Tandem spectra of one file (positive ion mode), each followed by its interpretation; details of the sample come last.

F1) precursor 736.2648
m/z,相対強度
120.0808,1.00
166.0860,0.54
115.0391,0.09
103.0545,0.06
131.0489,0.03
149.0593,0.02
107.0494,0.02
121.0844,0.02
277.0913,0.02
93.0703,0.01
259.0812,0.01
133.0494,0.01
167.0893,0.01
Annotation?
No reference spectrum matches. Formula candidates: C31H46NO19+ (93% of fragment height). The first would be C31H42O19 as [M+NH4]+. Under C31H46NO19+: fragments: 166.0860 C9H12NO2+, 115.0391 C5H7O3+, 103.0545 C8H7+. CE 27.5.

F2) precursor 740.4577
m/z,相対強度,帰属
335.2577,1.00,C21H35O3+
543.3682,0.70,C33H51O6+
227.1276,0.48,C12H19O4+
283.1539,0.42,C15H23O5+
67.0550,0.38,C5H7+
95.0861,0.38,C7H11+
81.0705,0.35,C6H9+
93.0703,0.33,C7H9+
163.1117,0.33,C11H15O+
135.1168,0.33,C10H15+
79.0549,0.27,C6H7+
107.0859,0.19,C8H11+
145.1010,0.19,C11H13+
121.1013,0.15,C9H13+
What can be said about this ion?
Tentative composition C39H66NO12+. CE 27.5.

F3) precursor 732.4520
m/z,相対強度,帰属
267.1588,1.00,C15H23O4+
81.0341,0.85,C5H5O+
307.2263,0.81,C19H31O3+
79.0548,0.63,C6H7+
67.0549,0.60,C5H7+
93.0703,0.60,C7H9+
499.3413,0.55,
81.0704,0.54,C6H9+
91.0546,0.41,C7H7+
95.0859,0.37,C7H11+
517.3516,0.36,
121.1013,0.36,C9H13+
95.0495,0.29,C6H7O+
135.1167,0.24,C10H15+
What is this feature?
Tentative composition C37H66NO13+. CE 27.5.

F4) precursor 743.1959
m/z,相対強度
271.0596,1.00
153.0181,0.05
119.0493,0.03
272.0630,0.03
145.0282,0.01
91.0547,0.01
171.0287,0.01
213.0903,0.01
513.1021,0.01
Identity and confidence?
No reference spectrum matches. Formula candidates: C39H35O15+ (100% of fragment height); C31H39N2O17S+ (100% of fragment height). The first would be C39H34O15 as [M+H]+. Under C39H35O15+: assigned ions: 271.0596 C15H11O5+, 153.0181 C7H5O4+. CE 27.5.

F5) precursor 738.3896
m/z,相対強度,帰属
267.1588,1.00,C15H23O4+
491.2635,0.89,
299.1486,0.76,C15H23O6+
81.0341,0.66,C5H5O+
133.1012,0.30,C10H13+
91.0548,0.26,C7H7+
95.0495,0.25,C6H7O+
105.0703,0.21,C8H9+
79.0549,0.20,C6H7+
83.0862,0.20,C6H11+
55.0550,0.19,C4H7+
473.2544,0.19,
119.0856,0.18,C9H11+
161.0961,0.18,C11H13O+
Which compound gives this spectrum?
Tentative composition C34H60NO16+. CE 27.5.

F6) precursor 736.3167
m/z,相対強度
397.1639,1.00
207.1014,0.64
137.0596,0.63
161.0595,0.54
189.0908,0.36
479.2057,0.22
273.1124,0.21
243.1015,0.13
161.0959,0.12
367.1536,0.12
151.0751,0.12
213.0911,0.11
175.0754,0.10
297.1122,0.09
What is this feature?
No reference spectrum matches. Formula candidates: C36H50NO15+ (100% of fragment height). The first would be C36H46O15 as [M+NH4]+. Under C36H50NO15+: assigned ions: 479.2057 C28H31O7+, 397.1639 C23H25O6+, 367.1536 C22H23O5+, 297.1122 C18H17O4+, 273.1124 C16H17O4+, 243.1015 C15H15O3+, 213.0911 C14H13O2+, 207.1014 C12H15O3+, 189.0908 C12H13O2+, 175.0754 C11H11O2+, 161.0959 C11H13O+, 161.0595 C10H9O2+, 151.0751 C9H11O2+, 137.0596 C8H9O2+. CE 27.5.

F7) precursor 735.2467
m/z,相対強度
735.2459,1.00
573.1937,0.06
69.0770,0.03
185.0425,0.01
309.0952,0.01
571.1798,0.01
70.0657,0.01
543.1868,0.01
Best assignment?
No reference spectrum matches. No formula scored well. Precursor loses C6H10O5 to 573.1937. By mass alone: 70.0657 C4H8N+. CE 27.5.

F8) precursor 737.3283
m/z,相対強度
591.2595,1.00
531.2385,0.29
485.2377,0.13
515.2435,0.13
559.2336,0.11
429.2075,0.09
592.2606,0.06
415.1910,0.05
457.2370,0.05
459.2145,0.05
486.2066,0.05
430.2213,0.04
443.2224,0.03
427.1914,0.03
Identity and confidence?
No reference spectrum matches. Formula candidates: C39H49N2O12+ (100% of fragment height). CE 27.5.

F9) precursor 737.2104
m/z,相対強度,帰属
737.2103,1.00,C28H42NaO21+ (precursor)
413.1046,0.08,C16H22NaO11+
575.1570,0.08,C22H32NaO16+
479.1368,0.01,C17H28NaO14+
350.1238,0.01,
576.1661,0.01,C22H33NaO16+•
623.1723,0.01,
64.9450,0.01,
74.0331,0.01,
118.9895,0.01,
144.8514,0.01,
166.8322,0.01,
434.8441,0.01,
588.4487,0.01,
Which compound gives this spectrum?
Tentative composition C28H42NaO21+. CE 27.5.
Structure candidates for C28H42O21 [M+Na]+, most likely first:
- CC(O)COC1OC(COC(=O)c2cc(O)c(O)c(O)c2)C(O)C(OC2OC(CO)C(O)C(OC3OC(CO)C(O)C(O)C3O)C2O)C1O (in silico): 0.07
- O=C(OC1OC(CO)C(O)C(O)C1O)C1=COC(OC2OC(CO)C(O)C(O)C2O)C2(O)C(COC3OC(CO)C(O)C(O)C3O)=CCC12 (in silico): 0.03
- none of these: 0.90

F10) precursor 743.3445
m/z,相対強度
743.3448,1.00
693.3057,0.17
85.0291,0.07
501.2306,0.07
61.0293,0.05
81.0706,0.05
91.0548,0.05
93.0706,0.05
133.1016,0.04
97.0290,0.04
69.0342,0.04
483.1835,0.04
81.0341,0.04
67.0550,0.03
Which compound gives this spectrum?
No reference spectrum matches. No formula scored well. By mass alone: 133.1016 C10H13+, 97.0290 C5H5O2+, 93.0706 C7H9+, 91.0548 C7H7+, 85.0291 C4H5O2+, 81.0706 C6H9+, 81.0341 C5H5O+, 69.0342 C4H5O+, 67.0550 C5H7+. Commonly read as 91.0548 (benzyl or tropylium), though other structures fit. CE 27.5.

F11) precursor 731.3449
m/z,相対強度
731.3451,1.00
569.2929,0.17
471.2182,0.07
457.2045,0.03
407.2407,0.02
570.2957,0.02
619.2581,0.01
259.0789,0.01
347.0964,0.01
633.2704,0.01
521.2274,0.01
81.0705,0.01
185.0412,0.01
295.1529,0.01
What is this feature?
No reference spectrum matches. No formula scored well. Precursor loses C6H10O5 to 569.2929, C12H20O10 to 407.2407. By mass alone: 81.0705 C6H9+. CE 27.5.

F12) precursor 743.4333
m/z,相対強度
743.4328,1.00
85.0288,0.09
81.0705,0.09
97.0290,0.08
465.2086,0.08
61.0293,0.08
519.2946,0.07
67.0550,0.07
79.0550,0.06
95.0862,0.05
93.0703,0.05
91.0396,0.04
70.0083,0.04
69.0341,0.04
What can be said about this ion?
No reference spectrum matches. Formula candidates: C40H64NaO11+ (89% of fragment height). By mass alone: 97.0290 C5H5O2+, 95.0862 C7H11+, 93.0703 C7H9+, 91.0396 C3H7O3+, 85.0288 C4H5O2+, 81.0705 C6H9+, 79.0550 C6H7+, 69.0341 C4H5O+, 67.0550 C5H7+. CE 27.5.

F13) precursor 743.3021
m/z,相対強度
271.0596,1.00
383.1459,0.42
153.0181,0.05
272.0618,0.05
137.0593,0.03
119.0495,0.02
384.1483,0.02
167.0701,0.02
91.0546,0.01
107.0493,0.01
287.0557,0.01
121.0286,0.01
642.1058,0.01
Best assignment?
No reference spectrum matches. Formula candidates: C37H47N2O14+ (97% of fragment height). CE 27.5.

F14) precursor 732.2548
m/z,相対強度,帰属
115.0392,1.00,C5H7O3+
277.0916,0.32,C11H17O8+
97.0289,0.16,C5H5O2+
259.0811,0.16,C11H15O7+
133.0496,0.15,C5H9O4+
85.0290,0.15,C4H5O2+
69.0342,0.12,C4H5O+
127.0391,0.06,C6H7O3+
87.0447,0.06,C4H7O2+
55.0187,0.04,C3H3O+
145.0493,0.04,C6H9O4+
109.0287,0.03,
81.0341,0.03,
241.0707,0.02,
Annotation?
Likely formula C28H42O21 ([M+NH4]+, ion C28H46NO21+). CE 27.5.

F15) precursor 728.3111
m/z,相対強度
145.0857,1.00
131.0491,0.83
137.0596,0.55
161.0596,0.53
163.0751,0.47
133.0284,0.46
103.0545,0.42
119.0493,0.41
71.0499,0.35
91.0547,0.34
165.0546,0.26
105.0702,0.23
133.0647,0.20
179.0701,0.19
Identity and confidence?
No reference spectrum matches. Formula candidates: C34H50NO16+ (97% of fragment height). The first would be C34H46O16 as [M+NH4]+. Under C34H50NO16+: fragment formulas: 179.0701 C10H11O3+, 165.0546 C9H9O3+, 163.0751 C10H11O2+, 161.0596 C10H9O2+, 145.0857 C7H13O3+, 137.0596 C8H9O2+, 133.0647 C9H9O+, 133.0284 C8H5O2+, 131.0491 C9H7O+, 119.0493 C8H7O+, 105.0702 C8H9+, 103.0545 C8H7+, 91.0547 C7H7+, 71.0499 C4H7O+. CE 27.5.

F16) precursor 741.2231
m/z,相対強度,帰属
287.0545,1.00,C15H11O6+
271.0597,0.23,C15H11O5+
85.0289,0.19,C4H5O2+
71.0498,0.15,C4H7O+
433.1124,0.08,C21H21O10+
129.0547,0.05,C6H9O3+
153.0183,0.03,
288.0586,0.03,
121.0285,0.03,
57.0342,0.02,
147.0648,0.02,
127.0387,0.02,
83.0497,0.02,
69.0342,0.01,
Identity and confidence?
[M+H]+ of C33H40O19; a weak lead is CC1OC(Oc2c(-c3ccc(O)cc3)oc3cc(OC4OC(CO)C(O)C(O)C4OC4OC(C)C(O)C(O)C4O)cc(O)c3c2=O)C(O)C(O)C1O or something close to it. Likely class: Flavonoids. CE 27.5.
Structure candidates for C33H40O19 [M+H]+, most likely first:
- Kaempferol-3-Glucoside-2''-Rhamnoside-7-Rhamnoside, CC1OC(Oc2cc(O)c3c(=O)c(OC4OC(CO)C(O)C(O)C4OC4OC(C)C(O)C(O)C4O)c(-c4ccc(O)cc4)oc3c2)C(O)C(O)C1O: 0.16
- CC1OC(Oc2cc(O)c3c(=O)c(OC4OC(C)C(O)C(O)C4OC4OC(CO)C(O)C(O)C4O)c(-c4ccc(O)cc4)oc3c2)C(O)C(O)C1O: 0.10
- CC1OC(Oc2c(-c3ccc(O)cc3)oc3cc(OC4OC(CO)C(O)C(O)C4OC4OC(C)C(O)C(O)C4O)cc(O)c3c2=O)C(O)C(O)C1O: 0.09
- CC1OC(Oc2cc(O)c3c(=O)c(OC4OC(C)C(OC5OC(CO)C(O)C(O)C5O)C(O)C4O)c(-c4ccc(O)cc4)oc3c2)C(O)C(O)C1O: 0.08
- none of these: 0.57

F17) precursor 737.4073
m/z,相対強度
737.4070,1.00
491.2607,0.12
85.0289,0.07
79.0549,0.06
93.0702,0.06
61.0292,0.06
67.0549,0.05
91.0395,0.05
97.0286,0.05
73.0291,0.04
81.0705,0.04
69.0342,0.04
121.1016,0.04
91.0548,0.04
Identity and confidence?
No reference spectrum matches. Formula candidates: C37H62NaO13+ (100% of fragment height). The first would be C37H62O13 as [M+Na]+. Under C37H62NaO13+: fragment formulas: 491.2607 C25H40NaO8+, 121.1016 C9H13+, 97.0286 C5H5O2+, 93.0702 C7H9+, 91.0548 C7H7+, 91.0395 C3H7O3+, 85.0289 C4H5O2+, 81.0705 C6H9+, 79.0549 C6H7+, 73.0291 C3H5O2+, 69.0342 C4H5O+, 67.0549 C5H7+, 61.0292 C2H5O2+. CE 27.5.

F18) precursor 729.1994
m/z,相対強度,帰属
567.1468,1.00,C27H28NaO12+
729.1974,0.50,C33H38NaO17+ (precursor)
568.1500,0.05,
437.0782,0.02,
137.0605,0.02,
What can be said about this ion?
Tentative composition C33H38NaO17+. CE 27.5.

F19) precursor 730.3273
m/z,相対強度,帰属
145.0858,1.00,C7H13O3+
71.0499,0.39,C4H7O+
137.0596,0.32,C8H9O2+
161.0596,0.29,C10H9O2+
127.0754,0.23,C7H11O2+
163.0753,0.20,C10H11O2+
189.0907,0.17,C12H13O2+
131.0490,0.16,C9H7O+
151.0752,0.15,C9H11O2+
207.1012,0.14,C12H15O3+
107.0495,0.11,C7H7O+
331.1540,0.11,C19H23O5+
113.0598,0.10,C6H9O2+
275.1146,0.10,
Which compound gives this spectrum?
Likely formula C34H48O16 ([M+NH4]+, ion C34H52NO16+). CE 27.5.

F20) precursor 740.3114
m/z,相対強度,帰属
145.0858,1.00,C7H13O3+
71.0498,0.31,C4H7O+
127.0754,0.18,C7H11O2+
137.0596,0.11,C8H9O2+
175.0752,0.11,C11H11O2+
205.0858,0.10,C12H13O3+
131.0703,0.08,C6H11O3+
235.0962,0.06,C13H15O4+
85.0653,0.06,C5H9O+
113.0599,0.06,C6H9O2+
217.0855,0.05,C13H13O3+
191.0911,0.05,C8H15O5+
81.0341,0.05,C5H5O+
167.0700,0.05,C9H11O3+
Annotation?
Tentative composition C35H50NO16+. CE 27.5.

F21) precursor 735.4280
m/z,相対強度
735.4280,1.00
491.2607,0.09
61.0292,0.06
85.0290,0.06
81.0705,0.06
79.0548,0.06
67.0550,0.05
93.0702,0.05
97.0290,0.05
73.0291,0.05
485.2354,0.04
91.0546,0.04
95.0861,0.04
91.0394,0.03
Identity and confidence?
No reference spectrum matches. Formula candidates: C38H64NaO12+ (100% of fragment height). By mass alone: 97.0290 C5H5O2+, 95.0861 C7H11+, 93.0702 C7H9+, 91.0546 C7H7+, 91.0394 C3H7O3+, 85.0290 C4H5O2+, 81.0705 C6H9+, 79.0548 C6H7+, 73.0291 C3H5O2+, 67.0550 C5H7+, 61.0292 C2H5O2+. Commonly read as 91.0546 (benzyl or tropylium), though other structures fit. CE 27.5.

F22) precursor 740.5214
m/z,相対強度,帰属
306.2783,1.00,C20H36NO+
337.2719,0.23,
81.0705,0.23,C6H9+
98.0607,0.17,C5H8NO+
350.1371,0.16,C14H25NO7P+
496.0399,0.15,
496.2578,0.15,C26H41O7P+•
67.0551,0.14,C5H7+
395.0127,0.14,
470.2220,0.14,
Identity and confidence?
[M+H]+ of C41H74NO8P; a weak lead is LNAPE 18:2/N-18:2, CCCCCC=CCC=CCCCCCCCC(=O)NCCOP(=O)(O)OCC(O)COC(=O)CCCCCCCC=CCC=CCCCCC or something close to it. CE 27.5.
Structure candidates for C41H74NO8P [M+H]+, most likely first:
- LNAPE 18:2/N-18:2, CCCCCC=CCC=CCCCCCCCC(=O)NCCOP(=O)(O)OCC(O)COC(=O)CCCCCCCC=CCC=CCCCCC: 0.53
- none of these: 0.47

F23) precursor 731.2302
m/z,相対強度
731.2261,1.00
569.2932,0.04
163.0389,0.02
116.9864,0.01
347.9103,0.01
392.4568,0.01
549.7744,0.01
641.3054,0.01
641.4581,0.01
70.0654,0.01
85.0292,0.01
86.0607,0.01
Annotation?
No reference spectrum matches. No formula scored well. By mass alone: 86.0607 C4H8NO+, 85.0292 C4H5O2+, 70.0654 C4H8N+. Commonly read as 70.0654 (proline immonium), though other structures fit. CE 27.5.

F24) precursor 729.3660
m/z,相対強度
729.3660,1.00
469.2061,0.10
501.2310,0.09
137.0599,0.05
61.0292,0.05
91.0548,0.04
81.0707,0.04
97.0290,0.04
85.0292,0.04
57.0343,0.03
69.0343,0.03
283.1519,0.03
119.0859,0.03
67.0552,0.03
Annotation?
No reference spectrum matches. Formula candidates: C34H58NaO15+ (92% of fragment height). By mass alone: 119.0859 C9H11+, 97.0290 C5H5O2+, 91.0548 C7H7+, 85.0292 C4H5O2+, 81.0707 C6H9+, 69.0343 C4H5O+, 61.0292 C2H5O2+, 57.0343 C3H5O+. Commonly read as 91.0548 (benzyl or tropylium), though other structures fit. CE 27.5.

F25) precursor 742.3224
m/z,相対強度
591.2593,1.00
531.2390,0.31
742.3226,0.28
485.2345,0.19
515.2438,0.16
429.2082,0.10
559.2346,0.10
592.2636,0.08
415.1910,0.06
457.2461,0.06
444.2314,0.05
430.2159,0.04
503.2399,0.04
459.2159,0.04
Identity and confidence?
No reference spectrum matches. Formula candidates: C42H48NO11+ (94% of fragment height). The first would be C42H47NO11 as [M+H]+. Under C42H48NO11+: fragments: 591.2593 C34H39O9+, 559.2346 C33H35O8+, 531.2390 C32H35O7+, 515.2438 C32H35O6+, 485.2345 C31H33O5+, 459.2159 C29H31O5+, 444.2314 C32H30NO+, 430.2159 C31H28NO+, 429.2082 C28H29O4+, 415.1910 C27H27O4+. CE 27.5.

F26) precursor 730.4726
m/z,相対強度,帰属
95.0859,1.00,C7H11+
475.3417,0.77,C29H47O5+
67.0550,0.42,C5H7+
533.3829,0.41,C32H53O6+
93.0703,0.41,C7H9+
79.0548,0.30,C6H7+
81.0705,0.28,C6H9+
335.2583,0.20,C21H35O3+
121.1013,0.20,C9H13+
273.1699,0.19,C14H25O5+
91.0548,0.17,C7H7+
71.0499,0.14,C4H7O+
107.0858,0.13,C8H11+
105.0701,0.11,C8H9+
Which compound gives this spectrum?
Likely formula C38H64O12 ([M+NH4]+, ion C38H68NO12+). CE 27.5.

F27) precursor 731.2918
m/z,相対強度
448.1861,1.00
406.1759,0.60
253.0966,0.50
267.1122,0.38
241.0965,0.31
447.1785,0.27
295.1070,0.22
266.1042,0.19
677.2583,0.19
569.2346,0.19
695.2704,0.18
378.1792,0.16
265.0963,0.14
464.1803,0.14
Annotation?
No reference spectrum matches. No formula scored well. Precursor loses 2 H2O to 695.2704. CE 27.5.

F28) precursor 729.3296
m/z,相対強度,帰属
729.3294,1.00,C33H54NaO16+ (precursor)
567.2770,0.16,C27H44NaO11+
259.0791,0.04,C9H16NaO7+
365.1057,0.04,C12H22NaO11+
347.0958,0.03,C12H20NaO10+
69.9270,0.03,
405.2255,0.02,C21H34NaO6+
203.0535,0.02,C6H12NaO6+
568.2820,0.02,
421.1325,0.01,C15H26NaO12+
331.1004,0.01,C12H20NaO9+
618.0256,0.01,
187.9716,0.01,
469.2085,0.01,C23H33O10+
Annotation?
Likely formula C33H54O16 ([M+Na]+, ion C33H54NaO16+). CE 27.5.

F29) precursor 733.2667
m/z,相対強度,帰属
733.2648,1.00,C34H46NaO16+ (precursor)
537.1951,0.16,
523.1785,0.12,C23H32NaO12+
213.0729,0.05,C8H14NaO5+
357.1152,0.04,C14H22NaO9+
137.0595,0.04,C8H9O2+
477.1758,0.02,
131.0489,0.02,C9H7O+
399.1394,0.02,C29H19O2+
169.0475,0.02,C6H10NaO4+
341.1204,0.02,C14H22NaO8+
175.0368,0.01,C8H8NaO3+
91.0545,0.01,C7H7+
95.0497,0.01,C6H7O+
Which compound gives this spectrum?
Tentative composition C34H46NaO16+. CE 27.5.

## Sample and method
Study organism: Clematis chinensis
Acquired on: Q Exactive
Dataset: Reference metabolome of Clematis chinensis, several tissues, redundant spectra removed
